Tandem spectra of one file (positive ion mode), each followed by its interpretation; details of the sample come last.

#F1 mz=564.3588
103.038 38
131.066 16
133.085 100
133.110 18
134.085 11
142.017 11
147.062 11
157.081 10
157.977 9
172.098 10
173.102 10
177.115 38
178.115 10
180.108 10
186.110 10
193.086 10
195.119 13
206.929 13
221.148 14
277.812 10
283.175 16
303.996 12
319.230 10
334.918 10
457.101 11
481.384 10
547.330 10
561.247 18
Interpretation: Ion formula probably C24H54NO13+. Likely class: Organooxygen compounds. RT 1.5 min.
Fragment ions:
m/z 103.038 C4H7O3+
m/z 133.085 C6H13O3+
m/z 172.098 C8H14NO3+
m/z 186.110 C9H16NO3+
m/z 193.086 C11H13O3+
m/z 195.119 C15H15+
m/z 283.175 C12H27O7+
m/z 547.330 C24H51O13+ loss of NH3

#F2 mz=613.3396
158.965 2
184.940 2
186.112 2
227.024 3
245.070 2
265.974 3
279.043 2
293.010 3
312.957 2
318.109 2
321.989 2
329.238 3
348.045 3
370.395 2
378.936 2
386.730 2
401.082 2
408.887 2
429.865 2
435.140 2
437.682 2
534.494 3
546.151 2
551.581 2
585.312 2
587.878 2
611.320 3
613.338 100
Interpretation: Ion formula probably C26H54NaO14+. Another ion of the same compound would help confirm this. RT 1.5 min.

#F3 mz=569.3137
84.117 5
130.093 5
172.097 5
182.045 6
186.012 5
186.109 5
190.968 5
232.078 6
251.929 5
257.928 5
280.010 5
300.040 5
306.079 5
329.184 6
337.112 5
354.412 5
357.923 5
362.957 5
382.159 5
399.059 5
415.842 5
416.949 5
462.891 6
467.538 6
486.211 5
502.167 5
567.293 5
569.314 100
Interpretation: Ion formula probably C24H50NaO13+. Another ion of the same compound would help confirm this. RT 1.5 min.

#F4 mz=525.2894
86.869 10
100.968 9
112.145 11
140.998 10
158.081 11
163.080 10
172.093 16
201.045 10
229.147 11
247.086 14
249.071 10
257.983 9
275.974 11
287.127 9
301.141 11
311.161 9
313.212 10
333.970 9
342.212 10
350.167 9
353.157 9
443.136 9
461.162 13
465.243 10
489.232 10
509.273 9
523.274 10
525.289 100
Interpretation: Ion formula probably C22H46NaO12+. Another ion of the same compound would help confirm this. RT 1.6 min.

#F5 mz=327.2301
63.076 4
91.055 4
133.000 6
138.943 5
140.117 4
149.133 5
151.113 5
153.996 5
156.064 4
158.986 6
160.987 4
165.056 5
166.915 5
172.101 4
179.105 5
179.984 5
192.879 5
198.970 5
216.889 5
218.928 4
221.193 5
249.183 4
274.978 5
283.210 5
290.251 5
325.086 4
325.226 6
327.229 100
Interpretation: Ion formula probably C20H32NaO2+. Another ion of the same compound would help confirm this. RT 2.8 min.

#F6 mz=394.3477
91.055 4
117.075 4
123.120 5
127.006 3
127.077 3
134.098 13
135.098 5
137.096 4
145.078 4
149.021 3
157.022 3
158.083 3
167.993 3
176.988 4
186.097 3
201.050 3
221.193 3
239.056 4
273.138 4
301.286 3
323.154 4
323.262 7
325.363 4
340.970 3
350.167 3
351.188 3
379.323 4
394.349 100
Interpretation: Ion formula probably C28H44N+. A better scan would help confirm this. RT 2.9 min.

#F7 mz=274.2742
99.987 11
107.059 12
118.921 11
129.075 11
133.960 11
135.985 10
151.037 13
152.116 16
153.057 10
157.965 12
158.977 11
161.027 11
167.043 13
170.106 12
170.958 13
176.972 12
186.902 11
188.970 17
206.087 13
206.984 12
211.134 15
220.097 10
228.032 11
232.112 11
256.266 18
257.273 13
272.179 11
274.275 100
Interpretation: Ion formula probably C16H36NO2+. Some main peaks are unassigned, so the spectrum may be mixed. RT 6.0 min.

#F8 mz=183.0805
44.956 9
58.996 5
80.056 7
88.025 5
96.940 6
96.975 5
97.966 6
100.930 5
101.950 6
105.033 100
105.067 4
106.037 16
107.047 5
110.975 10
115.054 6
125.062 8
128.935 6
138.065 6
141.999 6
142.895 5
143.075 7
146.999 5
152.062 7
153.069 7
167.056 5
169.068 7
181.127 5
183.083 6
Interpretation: Ion C13H11O+, likely [M+H]+ of C13H10O; structure open. RT 6.3 min.
Candidates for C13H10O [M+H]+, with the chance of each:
Benzophenone, O=C(c1ccccc1)c1ccccc1, p=0.30
Atractylodin, CC=CC#CC#CC=Cc1ccco1, p=0.19
6-methylidene-4-phenylcyclohexa-2,4-dien-1-one, C=C1C=C(c2ccccc2)C=CC1=O, p=0.04
other, p=0.47
Fragment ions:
m/z 105.033 C7H5O+ loss of C6H6
m/z 115.054 C9H7+ loss of C4H4O
m/z 153.069 C12H9+ loss of CH2O

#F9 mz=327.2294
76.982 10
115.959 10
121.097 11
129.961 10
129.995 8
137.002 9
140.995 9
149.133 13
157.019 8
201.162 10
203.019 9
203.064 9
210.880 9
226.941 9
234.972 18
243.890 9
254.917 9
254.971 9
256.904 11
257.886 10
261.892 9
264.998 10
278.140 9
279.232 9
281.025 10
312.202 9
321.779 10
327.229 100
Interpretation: Ion formula probably C20H32NaO2+. Another ion of the same compound would help confirm this. RT 6.8 min.

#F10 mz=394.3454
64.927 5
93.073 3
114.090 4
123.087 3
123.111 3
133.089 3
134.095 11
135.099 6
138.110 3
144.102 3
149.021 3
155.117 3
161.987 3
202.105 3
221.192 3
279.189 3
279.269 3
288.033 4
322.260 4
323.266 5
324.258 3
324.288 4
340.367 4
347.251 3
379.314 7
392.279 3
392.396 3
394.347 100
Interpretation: Ion formula probably C28H44N+. A better scan would help confirm this. RT 6.9 min.

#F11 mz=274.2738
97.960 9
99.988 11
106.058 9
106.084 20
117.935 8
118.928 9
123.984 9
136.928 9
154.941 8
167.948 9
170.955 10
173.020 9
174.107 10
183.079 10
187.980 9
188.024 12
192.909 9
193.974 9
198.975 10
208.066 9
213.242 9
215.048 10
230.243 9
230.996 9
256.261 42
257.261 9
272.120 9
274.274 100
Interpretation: Ion formula probably C16H36NO2+. RT 10.0 min.

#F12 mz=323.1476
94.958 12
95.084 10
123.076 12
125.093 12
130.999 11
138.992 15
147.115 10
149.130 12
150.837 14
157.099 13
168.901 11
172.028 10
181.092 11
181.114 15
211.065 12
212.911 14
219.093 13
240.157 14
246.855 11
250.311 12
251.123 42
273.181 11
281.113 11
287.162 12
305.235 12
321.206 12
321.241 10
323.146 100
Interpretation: Losses from the precursor: C6H8O6 to 147.115. Formula: undetermined. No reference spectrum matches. RT 10.2 min.

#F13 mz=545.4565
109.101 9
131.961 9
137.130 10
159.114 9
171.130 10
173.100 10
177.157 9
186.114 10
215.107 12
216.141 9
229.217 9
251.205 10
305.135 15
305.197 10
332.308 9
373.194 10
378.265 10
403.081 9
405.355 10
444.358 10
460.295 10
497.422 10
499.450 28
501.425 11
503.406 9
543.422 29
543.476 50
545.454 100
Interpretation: Losses from the precursor: C3H6 to 503.406, CH2O2 to 499.450. Formula: undetermined. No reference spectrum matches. RT 10.8 min.

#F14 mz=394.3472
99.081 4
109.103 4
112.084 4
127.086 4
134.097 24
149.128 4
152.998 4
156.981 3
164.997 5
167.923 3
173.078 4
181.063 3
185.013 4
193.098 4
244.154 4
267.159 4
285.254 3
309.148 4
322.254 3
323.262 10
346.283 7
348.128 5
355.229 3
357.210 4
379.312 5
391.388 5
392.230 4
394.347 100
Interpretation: Ion formula probably C28H44N+. A better scan would help confirm this. RT 10.9 min.

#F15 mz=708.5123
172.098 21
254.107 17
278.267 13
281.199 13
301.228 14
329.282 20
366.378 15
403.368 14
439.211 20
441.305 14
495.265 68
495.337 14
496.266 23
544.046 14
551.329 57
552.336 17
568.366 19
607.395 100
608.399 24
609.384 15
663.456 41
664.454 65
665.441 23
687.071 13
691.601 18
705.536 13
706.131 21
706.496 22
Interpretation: Losses from the precursor: C2H7N to 663.456. Ranked ion formulas (unconfirmed): C37H75NO9P+, score 0.10. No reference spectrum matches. RT 11.0 min.

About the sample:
MS platform: maXis
Sample metadata: run type: blank
Dataset: Cave Bacteria Metabolic Profiling
Tags: Cave Bacteria
MassIVE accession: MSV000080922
